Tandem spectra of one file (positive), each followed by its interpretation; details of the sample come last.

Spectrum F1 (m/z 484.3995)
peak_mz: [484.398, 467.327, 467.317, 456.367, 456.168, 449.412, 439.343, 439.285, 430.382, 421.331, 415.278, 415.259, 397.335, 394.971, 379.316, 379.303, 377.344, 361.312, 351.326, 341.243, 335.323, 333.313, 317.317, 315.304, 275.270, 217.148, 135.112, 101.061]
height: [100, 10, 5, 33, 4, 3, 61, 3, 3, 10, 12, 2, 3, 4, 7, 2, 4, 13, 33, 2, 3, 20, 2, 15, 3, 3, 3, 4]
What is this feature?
Precursor loses C2H4 to 456.367, C2H7N to 439.343. Candidate ion formulas, none certain: C28H54NO5+ 0.64. Assuming C28H54NO5+: assigned ions: 456.367 C26H50NO5+, 439.343 C26H47O5+, 421.331 C26H45O4+, 377.344 C25H45O2+, 351.326 C23H43O2+, 333.313 C23H41O+. Retention time: 4.1 min.

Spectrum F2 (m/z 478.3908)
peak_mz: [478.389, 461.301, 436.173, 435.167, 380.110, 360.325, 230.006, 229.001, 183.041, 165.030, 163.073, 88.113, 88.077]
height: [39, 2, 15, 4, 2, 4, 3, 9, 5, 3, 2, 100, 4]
annotation: ["C29H52NO4+ precursor", null, null, null, null, "C24H42NO+", null, null, null, null, null, "C5H14N+", "C4H10NO+"]
What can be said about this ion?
Tentative composition C29H52NO4+. This scan alone may not settle the call. Retention time: 4.0 min.

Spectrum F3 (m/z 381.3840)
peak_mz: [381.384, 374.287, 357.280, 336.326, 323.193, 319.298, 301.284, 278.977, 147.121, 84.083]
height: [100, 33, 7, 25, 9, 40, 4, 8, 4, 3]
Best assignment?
The ion is C24H49N2O+. This scan alone may not settle the call. Retention time: 3.9 min.

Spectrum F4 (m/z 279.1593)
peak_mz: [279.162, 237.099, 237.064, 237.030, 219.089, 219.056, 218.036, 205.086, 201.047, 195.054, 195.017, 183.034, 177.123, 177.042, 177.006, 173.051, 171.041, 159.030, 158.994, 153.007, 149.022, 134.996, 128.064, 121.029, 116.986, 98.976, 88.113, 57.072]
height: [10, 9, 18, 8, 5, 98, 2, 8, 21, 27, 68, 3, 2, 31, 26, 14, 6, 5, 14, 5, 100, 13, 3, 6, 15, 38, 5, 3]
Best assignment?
The ion is C16H23O4+. May be an in-source fragment. Much of the strong signal is not assigned to this ion. Retention time: 3.9 min.

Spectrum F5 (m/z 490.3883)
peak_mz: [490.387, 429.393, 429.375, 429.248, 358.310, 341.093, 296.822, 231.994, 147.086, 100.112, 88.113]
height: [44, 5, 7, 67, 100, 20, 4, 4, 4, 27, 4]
annotation: ["C30H52NO4+ precursor", null, "C29H49O2+ (loss of CH3NO2)", null, "C24H40NO+", null, null, null, null, "C6H14N+", null]
What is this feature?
Tentative composition C30H52NO4+. Retention time: 3.8 min.

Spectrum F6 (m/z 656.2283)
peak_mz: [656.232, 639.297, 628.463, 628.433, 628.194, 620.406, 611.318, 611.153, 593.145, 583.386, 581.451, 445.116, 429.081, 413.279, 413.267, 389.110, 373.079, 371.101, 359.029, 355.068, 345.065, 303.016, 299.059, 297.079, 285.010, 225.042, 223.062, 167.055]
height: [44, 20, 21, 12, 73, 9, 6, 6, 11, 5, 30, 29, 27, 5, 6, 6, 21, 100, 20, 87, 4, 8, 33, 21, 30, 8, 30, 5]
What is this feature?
Likely siloxane background ion. Retention time: 4.0 min.

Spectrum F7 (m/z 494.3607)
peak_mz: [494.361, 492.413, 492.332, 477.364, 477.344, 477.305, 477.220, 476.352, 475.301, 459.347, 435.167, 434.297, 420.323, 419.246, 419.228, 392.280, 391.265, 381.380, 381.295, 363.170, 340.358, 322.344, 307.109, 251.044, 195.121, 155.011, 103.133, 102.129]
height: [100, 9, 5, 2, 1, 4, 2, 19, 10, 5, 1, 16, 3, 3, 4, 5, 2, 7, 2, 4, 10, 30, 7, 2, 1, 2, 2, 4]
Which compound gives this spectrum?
Tentative composition C25H53NO6P+. Retention time: 3.9 min.

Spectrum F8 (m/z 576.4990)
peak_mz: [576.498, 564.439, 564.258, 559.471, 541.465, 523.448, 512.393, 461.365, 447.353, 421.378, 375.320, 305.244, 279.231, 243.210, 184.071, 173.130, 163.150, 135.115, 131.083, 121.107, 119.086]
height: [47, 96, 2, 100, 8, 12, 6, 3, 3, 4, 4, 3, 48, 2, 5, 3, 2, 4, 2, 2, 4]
annotation: ["C36H66NO4+ precursor", null, null, "C36H63O4+ (loss of NH3)", "C36H61O3+ (loss of H2O + NH3)", "C36H59O2+ (loss of 2 H2O + NH3)", null, null, null, null, null, null, "C18H31O2+", null, null, null, null, null, null, null, "C9H11+"]
What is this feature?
Tentative composition C36H66NO4+. Retention time: 3.9 min.

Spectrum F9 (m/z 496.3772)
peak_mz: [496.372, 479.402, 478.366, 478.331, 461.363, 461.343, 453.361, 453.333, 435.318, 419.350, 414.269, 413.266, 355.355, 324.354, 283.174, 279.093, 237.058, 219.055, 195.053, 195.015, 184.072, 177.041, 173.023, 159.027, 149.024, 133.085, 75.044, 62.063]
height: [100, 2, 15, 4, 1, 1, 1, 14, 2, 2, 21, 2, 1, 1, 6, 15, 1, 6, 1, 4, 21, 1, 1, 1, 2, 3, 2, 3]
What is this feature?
Precursor loses H2O to 478.366. Low-mass fragments fit 75.044 C3H7O2+. Retention time: 3.9 min.

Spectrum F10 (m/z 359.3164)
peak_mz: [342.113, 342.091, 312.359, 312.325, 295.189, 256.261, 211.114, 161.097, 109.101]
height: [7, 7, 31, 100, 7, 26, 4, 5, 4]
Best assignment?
The ion is C21H43O4+. This scan alone may not settle the call. Much of the strong signal is not assigned to this ion. Retention time: 3.8 min.

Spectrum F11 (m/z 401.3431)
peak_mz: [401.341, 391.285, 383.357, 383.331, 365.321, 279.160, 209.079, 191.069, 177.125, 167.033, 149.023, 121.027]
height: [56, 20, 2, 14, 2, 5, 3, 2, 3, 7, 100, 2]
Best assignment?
The ion is C27H45O2+. Much of the strong signal is not assigned to this ion. Retention time: 3.8 min.

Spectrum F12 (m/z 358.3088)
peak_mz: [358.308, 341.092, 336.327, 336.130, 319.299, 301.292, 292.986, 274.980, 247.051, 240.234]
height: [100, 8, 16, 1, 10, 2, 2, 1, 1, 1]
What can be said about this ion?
The ion is C22H41NNaO+. Another ion of the same compound would help confirm this. Retention time: 3.8 min.

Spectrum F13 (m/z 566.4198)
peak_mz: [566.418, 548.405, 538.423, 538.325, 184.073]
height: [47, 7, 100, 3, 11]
annotation: ["C29H61NO7P+ precursor", "C29H59NO6P+ (loss of H2O)", "C28H61NO6P+ (loss of CO)", null, "C5H15NO4P+"]
Annotation?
Likely the lipid LPC 21:0 (C29H60NO7P, [M+H]+). Retention time: 3.9 min.

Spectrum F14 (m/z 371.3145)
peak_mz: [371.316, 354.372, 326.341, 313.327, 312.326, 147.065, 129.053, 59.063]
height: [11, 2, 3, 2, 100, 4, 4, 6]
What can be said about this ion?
The ion is C22H43O4+. This scan alone may not settle the call. Much of the strong signal is not assigned to this ion. Retention time: 4.0 min.

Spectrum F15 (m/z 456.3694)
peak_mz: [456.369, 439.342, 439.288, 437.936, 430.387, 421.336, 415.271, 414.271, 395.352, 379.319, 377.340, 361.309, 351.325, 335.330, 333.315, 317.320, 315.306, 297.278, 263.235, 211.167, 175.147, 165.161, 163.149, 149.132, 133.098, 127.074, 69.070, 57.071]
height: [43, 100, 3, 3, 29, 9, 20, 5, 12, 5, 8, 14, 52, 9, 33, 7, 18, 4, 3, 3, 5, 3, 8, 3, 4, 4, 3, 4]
annotation: ["C26H50NO5+ precursor", "C26H47O5+ (loss of NH3)", null, null, null, null, null, null, "C25H47O3+ (loss of CH3NO2)", "C24H43O3+ (loss of C2H7NO2)", "C25H45O2+ (loss of CH5NO3)", "C24H41O2+ (loss of C2H9NO3)", "C23H43O2+", "C23H43O+", "C23H41O+", "C23H41+", "C23H39+", "C19H37O2+", null, null, null, null, "C12H19+", null, null, "C7H11O2+", null, null]
Which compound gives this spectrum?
Tentative composition C26H50NO5+. This scan alone may not settle the call. Retention time: 4.1 min.

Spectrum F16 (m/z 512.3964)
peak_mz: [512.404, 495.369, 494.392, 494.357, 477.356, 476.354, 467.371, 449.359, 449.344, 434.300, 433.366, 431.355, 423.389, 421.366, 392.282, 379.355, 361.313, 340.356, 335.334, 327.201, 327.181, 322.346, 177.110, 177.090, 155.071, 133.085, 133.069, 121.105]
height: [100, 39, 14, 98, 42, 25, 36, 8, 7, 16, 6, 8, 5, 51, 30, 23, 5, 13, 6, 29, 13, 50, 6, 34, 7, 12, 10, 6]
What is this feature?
Precursor loses NH3 to 495.369. Candidate ion formulas, none certain: C29H54NO6+ 0.78. If right, neutral C29H50O6, [M+NH4]+. Assuming C29H54NO6+: peaks explained: 495.369 C29H51O6+, 477.356 C29H49O5+, 467.371 C28H51O5+, 433.366 C28H49O3+, 431.355 C28H47O3+, 421.366 C27H49O3+, 340.356 C22H46NO+, 327.181 C17H27O6+, 322.346 C22H44N+, 177.090 C11H13O2+, 155.071 C8H11O3+. Retention time: 3.9 min.

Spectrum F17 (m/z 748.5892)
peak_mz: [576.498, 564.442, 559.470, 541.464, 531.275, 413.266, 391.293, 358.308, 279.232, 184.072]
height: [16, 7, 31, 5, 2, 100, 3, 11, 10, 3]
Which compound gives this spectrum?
Candidate ion formulas, none certain: C41H83NO8P+ 0.23. Retention time: 3.9 min.

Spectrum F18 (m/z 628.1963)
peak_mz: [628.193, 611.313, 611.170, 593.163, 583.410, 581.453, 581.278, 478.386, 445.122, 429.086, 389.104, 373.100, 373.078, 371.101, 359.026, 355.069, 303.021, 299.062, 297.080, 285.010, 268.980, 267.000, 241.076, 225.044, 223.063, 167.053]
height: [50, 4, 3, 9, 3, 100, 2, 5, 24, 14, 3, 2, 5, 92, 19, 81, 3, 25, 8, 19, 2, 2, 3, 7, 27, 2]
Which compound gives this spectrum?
Likely siloxane background ion. Retention time: 4.0 min.

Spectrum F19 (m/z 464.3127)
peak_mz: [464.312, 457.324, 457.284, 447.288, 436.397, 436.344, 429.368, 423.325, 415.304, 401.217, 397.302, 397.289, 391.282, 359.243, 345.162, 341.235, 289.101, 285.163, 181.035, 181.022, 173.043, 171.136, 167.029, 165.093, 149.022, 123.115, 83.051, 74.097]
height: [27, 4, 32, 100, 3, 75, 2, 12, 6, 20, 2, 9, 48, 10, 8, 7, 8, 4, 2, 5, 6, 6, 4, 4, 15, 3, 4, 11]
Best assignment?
Precursor loses NH3 to 447.288. Low-mass fragments fit 74.097 C4H12N+. Retention time: 3.8 min.

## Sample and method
Organism or sample type: Mus musculus
Preparation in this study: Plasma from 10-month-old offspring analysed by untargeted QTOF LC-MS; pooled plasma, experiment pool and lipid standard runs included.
Material: plasma
Treatment: maternal Western diet plus BPA
Time: 10 months
Project: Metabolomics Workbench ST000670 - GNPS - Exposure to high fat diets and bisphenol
